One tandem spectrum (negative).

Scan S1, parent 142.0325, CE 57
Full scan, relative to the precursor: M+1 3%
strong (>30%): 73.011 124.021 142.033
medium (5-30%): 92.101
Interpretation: Tentative composition C6H8NOS-. Estimated probability 0.55. Retention time: 0.6 min.
Assigned peaks: 142.033: C6H8NOS- precursor | 124.021: C6H6NS- | 73.011: C3H5S-

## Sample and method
Mass spectrometer: Thermo Q Exactive HF hybrid Orbitrap
Treatment: PicrotinPicrotoxinin
Dose: 20 µM
Medium: Brain Heart Infusion
Run type: medium control
Material: bacterial growth medium
Sample: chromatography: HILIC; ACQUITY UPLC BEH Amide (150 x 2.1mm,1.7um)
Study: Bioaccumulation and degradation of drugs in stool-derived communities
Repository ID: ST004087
